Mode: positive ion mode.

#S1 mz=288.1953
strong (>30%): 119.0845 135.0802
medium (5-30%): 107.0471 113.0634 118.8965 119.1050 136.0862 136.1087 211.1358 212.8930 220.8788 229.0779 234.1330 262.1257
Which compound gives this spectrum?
Likely formula C18H22O2 ([M+NH4]+, ion C18H26NO2+). Likely class: Benzene and substituted derivatives. A better scan would help confirm this. Estimated probability 0.91. tR 6.9 min.
Peaks:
- 135.0802: C9H11O+
- 119.1050: C6H15O2+
- 119.0845: C9H11+

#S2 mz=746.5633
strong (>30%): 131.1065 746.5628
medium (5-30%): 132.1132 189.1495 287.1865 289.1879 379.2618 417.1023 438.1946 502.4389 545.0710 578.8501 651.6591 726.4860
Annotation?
Tentative composition C37H80NO13+. This ion alone may not settle the call. tR 6.3 min.

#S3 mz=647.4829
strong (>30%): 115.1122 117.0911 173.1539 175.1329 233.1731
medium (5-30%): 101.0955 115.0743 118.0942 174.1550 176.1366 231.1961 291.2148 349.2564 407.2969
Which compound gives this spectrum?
Candidate ion formulas, none certain: C39H67O7+, score 0.13. tR 9.0 min.

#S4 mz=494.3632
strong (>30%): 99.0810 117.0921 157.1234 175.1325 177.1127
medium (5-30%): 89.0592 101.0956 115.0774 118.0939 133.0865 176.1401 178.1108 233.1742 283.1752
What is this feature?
By mass alone: 89.0592 C4H9O2+. Often a marker: 89.0592 (polyethylene glycol unit); isomers are possible. tR 7.7 min.

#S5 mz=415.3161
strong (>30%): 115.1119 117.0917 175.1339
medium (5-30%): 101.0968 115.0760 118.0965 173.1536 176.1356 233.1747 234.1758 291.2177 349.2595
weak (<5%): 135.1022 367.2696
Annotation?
Candidate ion formulas, none certain: C22H43N2O5+, score 0.29. tR 7.6 min.

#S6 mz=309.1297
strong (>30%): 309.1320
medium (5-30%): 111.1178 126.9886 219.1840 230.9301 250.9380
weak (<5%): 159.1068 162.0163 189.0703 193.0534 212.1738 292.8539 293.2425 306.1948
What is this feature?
Ion formula C14H22NaO6+; adduct and structure open. This ion alone may not settle the call. tR 6.4 min.

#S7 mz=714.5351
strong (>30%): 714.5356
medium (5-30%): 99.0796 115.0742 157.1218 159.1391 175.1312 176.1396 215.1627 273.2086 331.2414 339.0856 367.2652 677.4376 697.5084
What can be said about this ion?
Tentative composition C36H76NO12+. This ion alone may not settle the call. tR 6.5 min.

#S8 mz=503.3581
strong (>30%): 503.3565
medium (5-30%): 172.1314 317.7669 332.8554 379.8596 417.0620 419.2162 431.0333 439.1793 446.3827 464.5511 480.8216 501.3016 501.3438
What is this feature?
Tentative composition C25H52NaO8+. This ion alone may not settle the call. tR 5.9 min.

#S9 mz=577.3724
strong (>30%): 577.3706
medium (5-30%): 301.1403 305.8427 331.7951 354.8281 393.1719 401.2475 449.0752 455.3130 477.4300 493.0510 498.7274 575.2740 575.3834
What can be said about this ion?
Tentative composition C28H58KO9+. This ion alone may not settle the call. tR 6.3 min.

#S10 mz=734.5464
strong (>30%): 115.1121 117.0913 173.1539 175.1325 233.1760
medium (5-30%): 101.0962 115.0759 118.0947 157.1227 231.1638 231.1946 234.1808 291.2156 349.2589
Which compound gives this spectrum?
Candidate ion formulas, none certain: C45H72N3O5+, score 0.14. tR 9.5 min.

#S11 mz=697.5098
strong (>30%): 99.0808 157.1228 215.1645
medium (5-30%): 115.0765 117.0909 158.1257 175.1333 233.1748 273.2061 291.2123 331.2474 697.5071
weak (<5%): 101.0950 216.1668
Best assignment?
Tentative composition C36H73O12+. Estimated probability 0.71. tR 6.5 min.
Structure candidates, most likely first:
- C=CCOCC(C)OCC(C)OCC(C)OCC(C)OCC(C)OCC(C)OCC(C)OCC(C)OCC(C)OCC(C)OCC(C)O as [M+H]+ (in silico), p=13%
- PPG (12), CC(O)COC(C)COC(C)COC(C)COC(C)COC(C)COC(C)COC(C)COC(C)COC(C)COC(C)COC(C)CO as [M+H-H2O]+, p=3%
- C=CCOC(C)COC(C)COC(C)COC(C)COC(C)COC(C)COC(C)COC(C)COC(C)COC(C)COC(C)CO as [M+H]+ (in silico), p=3%
- something else, p=81%
Peaks:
- 697.5071: C36H73O12+ (precursor)
- 331.2474: C18H35O5+
- 291.2123: C22H27+
- 273.2061: C15H29O4+
- 233.1748: C12H25O4+
- 215.1645: C12H23O3+
- 175.1333: C9H19O3+
- 157.1228: C9H17O2+
- 117.0909: C6H13O2+
- 115.0765: C6H11O2+
- 101.0950: C6H13O+
- 99.0808: C6H11O+

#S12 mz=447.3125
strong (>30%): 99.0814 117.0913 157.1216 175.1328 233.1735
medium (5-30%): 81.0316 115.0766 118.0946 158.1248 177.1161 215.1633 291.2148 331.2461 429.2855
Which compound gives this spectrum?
Candidate ion formulas, none certain: C21H43N4O6+, score 0.10. tR 7.3 min.

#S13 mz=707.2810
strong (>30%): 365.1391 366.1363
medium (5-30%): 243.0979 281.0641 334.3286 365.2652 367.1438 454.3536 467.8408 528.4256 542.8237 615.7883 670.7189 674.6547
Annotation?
Tentatively Di(propylene glycol) dibenzoate, CC(COCC(C)OC(=O)c1ccccc1)OC(=O)c1ccccc1 (C20H22O5, [2M+Na]+). This ion alone may not settle the call. Estimated probability 0.67. tR 6.1 min.
Peaks:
- 243.0979: C13H16NaO3+

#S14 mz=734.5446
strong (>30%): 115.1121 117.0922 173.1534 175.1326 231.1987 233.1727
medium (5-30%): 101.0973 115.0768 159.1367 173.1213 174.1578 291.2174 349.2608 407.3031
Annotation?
Unassigned. tR 9.5 min.

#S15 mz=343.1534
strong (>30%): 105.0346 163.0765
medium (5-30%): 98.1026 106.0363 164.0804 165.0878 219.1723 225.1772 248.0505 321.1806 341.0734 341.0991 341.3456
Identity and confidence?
Likely Di(propylene glycol) dibenzoate, CC(COCC(C)OC(=O)c1ccccc1)OC(=O)c1ccccc1 (C20H22O5, [M+H]+). Estimated probability 0.72. tR 6.1 min.
Structure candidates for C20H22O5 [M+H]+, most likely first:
- Di(propylene glycol) dibenzoate, CC(COCC(C)OC(=O)c1ccccc1)OC(=O)c1ccccc1, p=72%
- 3-(3-benzoyloxypropoxy)propyl benzoate, O=C(OCCCOCCCOC(=O)c1ccccc1)c1ccccc1, p=10%
- 2-(2-benzoyloxypropoxy)propyl benzoate, CC(COC(=O)c1ccccc1)OCC(C)OC(=O)c1ccccc1, p=10%
- something else, p=8%
Peaks:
- 163.0765: C10H11O2+
- 105.0346: C7H5O+ benzoyl

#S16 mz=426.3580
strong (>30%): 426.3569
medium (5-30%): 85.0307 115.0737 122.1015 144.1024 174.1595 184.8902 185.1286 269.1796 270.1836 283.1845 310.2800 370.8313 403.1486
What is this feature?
Tentative composition C25H48NO4+. tR 6.3 min.

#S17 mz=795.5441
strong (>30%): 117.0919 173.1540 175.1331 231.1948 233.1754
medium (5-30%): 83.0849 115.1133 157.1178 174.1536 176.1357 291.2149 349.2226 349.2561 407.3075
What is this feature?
Tentatively CC(O)COC(C)COC(C)COC(C)COC(C)COC(C)COC(C)COC(C)COC(C)COC(C)COC(C)COC(C)COC(C)CO (C39H80O14, [M+Na]+). A better scan would help confirm this. Estimated probability 0.55. tR 8.1 min.
Structure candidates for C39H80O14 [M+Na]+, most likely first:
- CC(O)COC(C)COC(C)COC(C)COC(C)COC(C)COC(C)COC(C)COC(C)COC(C)COC(C)COC(C)COC(C)CO, p=55%
- something else, p=45%
Peaks:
- 349.2226: C17H33O7+
- 291.2149: C15H31O5+
- 233.1754: C12H25O4+
- 231.1948: C13H27O3+
- 175.1331: C9H19O3+
- 173.1540: C10H21O2+
- 117.0919: C6H13O2+
- 115.1133: C7H15O+
- 83.0849: C6H11+

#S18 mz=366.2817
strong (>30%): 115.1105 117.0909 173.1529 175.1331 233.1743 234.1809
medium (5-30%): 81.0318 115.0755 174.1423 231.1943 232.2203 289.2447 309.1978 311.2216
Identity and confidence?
Candidate ion formulas, none certain: C18H40NO6+, score 0.13. tR 7.1 min.

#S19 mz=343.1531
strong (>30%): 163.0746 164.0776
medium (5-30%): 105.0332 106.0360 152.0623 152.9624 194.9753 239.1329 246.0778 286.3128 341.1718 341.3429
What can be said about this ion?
Tentatively Di(propylene glycol) dibenzoate, CC(COCC(C)OC(=O)c1ccccc1)OC(=O)c1ccccc1 (C20H22O5, [M+H]+). A better scan would help confirm this. Estimated probability 0.67. tR 6.1 min.
Structure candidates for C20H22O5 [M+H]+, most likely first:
- Di(propylene glycol) dibenzoate, CC(COCC(C)OC(=O)c1ccccc1)OC(=O)c1ccccc1, p=67%
- 3-(3-benzoyloxypropoxy)propyl benzoate, O=C(OCCCOCCCOC(=O)c1ccccc1)c1ccccc1, p=8%
- 2-(2-benzoyloxypropoxy)propyl benzoate, CC(COC(=O)c1ccccc1)OCC(C)OC(=O)c1ccccc1, p=8%
- something else, p=17%
Peaks:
- 163.0746: C10H11O2+
- 105.0332: C7H5O+

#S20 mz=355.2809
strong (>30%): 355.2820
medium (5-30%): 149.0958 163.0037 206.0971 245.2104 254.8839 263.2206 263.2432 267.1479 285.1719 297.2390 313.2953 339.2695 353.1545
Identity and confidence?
Tentative composition C21H39O4+. A better scan would help confirm this. tR 7.0 min.

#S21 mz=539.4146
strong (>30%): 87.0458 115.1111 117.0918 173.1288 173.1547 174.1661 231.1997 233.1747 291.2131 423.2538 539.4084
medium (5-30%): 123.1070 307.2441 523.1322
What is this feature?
Tentative composition C28H59O9+. Some main peaks are unassigned, so the spectrum may be mixed. tR 6.2 min.

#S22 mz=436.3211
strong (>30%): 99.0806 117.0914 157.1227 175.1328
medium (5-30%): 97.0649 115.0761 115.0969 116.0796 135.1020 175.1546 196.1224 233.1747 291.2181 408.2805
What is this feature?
Tentative composition C22H46NO7+. This ion alone may not settle the call. Estimated probability 0.53. tR 7.3 min.
Peaks:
- 291.2181: C15H31O5+
- 233.1747: C12H25O4+
- 175.1328: C9H19O3+
- 157.1227: C9H17O2+
- 135.1020: C6H15O3+
- 117.0914: C6H13O2+
- 115.0761: C6H11O2+
- 99.0806: C6H11O+
- 97.0649: C6H9O+

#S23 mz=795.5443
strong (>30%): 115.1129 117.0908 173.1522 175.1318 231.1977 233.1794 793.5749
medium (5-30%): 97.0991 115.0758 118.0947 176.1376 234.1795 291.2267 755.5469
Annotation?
Tentatively CC(O)COC(C)COC(C)COC(C)COC(C)COC(C)COC(C)COC(C)COC(C)COC(C)COC(C)COC(C)COC(C)CO (C39H80O14, [M+Na]+). A better scan would help confirm this. Estimated probability 0.55. tR 8.2 min.
Structure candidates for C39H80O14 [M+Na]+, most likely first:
- CC(O)COC(C)COC(C)COC(C)COC(C)COC(C)COC(C)COC(C)COC(C)COC(C)COC(C)COC(C)COC(C)CO, p=55%
- something else, p=45%
Peaks:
- 755.5469: C39H79O13+ (HNaO lost)
- 231.1977: C13H27O3+
- 175.1318: C9H19O3+
- 173.1522: C10H21O2+
- 117.0908: C6H13O2+
- 115.1129: C7H15O+
- 115.0758: C6H11O2+

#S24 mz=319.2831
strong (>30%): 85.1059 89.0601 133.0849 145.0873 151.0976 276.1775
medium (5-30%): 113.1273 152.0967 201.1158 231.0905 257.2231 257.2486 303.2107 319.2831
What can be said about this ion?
Likely formula C18H38O4 ([M+H]+, ion C18H39O4+). tR 6.7 min.

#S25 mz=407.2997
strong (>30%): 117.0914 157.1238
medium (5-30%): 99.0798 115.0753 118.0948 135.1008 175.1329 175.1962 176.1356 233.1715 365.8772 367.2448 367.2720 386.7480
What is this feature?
Tentative composition C21H43O7+. Estimated probability 0.60. tR 7.1 min.
Structure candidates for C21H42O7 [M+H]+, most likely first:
- C=CCOCC(C)OCC(C)OCC(C)OCC(C)OCC(C)OCC(C)O, p=11%
- C=C(C)OCC(C)OCC(C)OCC(C)OCC(C)OCC(C)OCC(C)O (in silico), p=5%
- something else, p=84%
Peaks:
- 367.2720: C18H39O7+ (C3H4 lost)
- 175.1329: C9H19O3+
- 157.1238: C9H17O2+
- 135.1008: C6H15O3+
- 117.0914: C6H13O2+
- 115.0753: C6H11O2+
- 99.0798: C6H11O+

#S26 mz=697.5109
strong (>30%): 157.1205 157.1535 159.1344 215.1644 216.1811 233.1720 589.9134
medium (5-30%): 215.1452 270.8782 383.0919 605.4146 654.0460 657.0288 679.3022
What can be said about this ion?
Tentative composition C36H73O12+. A better scan would help confirm this. Some main peaks are unassigned, so the spectrum may be mixed. tR 6.4 min.

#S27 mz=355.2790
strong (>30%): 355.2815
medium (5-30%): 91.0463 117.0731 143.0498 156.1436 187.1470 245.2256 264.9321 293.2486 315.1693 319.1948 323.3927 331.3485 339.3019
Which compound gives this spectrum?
Tentative composition C19H40NaO4+. This ion alone may not settle the call. tR 6.9 min.

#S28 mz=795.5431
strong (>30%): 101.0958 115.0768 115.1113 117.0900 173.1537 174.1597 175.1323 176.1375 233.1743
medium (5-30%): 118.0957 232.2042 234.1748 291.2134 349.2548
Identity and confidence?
Tentatively CC(O)COC(C)COC(C)COC(C)COC(C)COC(C)COC(C)COC(C)COC(C)COC(C)COC(C)COC(C)COC(C)CO (C39H80O14, [M+Na]+). Estimated probability 0.57. tR 8.1 min.
Structure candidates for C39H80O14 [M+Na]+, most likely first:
- CC(O)COC(C)COC(C)COC(C)COC(C)COC(C)COC(C)COC(C)COC(C)COC(C)COC(C)COC(C)COC(C)CO, p=57%
- something else, p=43%
Peaks:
- 233.1743: C12H25O4+
- 175.1323: C9H19O3+
- 173.1537: C10H21O2+
- 117.0900: C6H13O2+
- 115.1113: C7H15O+
- 115.0768: C6H11O2+
- 101.0958: C6H13O+

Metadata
Source: Homo sapiens
Instrument: maXis
Study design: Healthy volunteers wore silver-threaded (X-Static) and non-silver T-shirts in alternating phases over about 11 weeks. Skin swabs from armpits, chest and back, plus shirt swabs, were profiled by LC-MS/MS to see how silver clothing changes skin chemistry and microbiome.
Time: Week 6
Clinical group: healthy
Method: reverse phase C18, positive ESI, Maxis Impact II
Material: skin swab, armpit
Title: Lululemon clothes study
Tags: clothes, beauty
Accession: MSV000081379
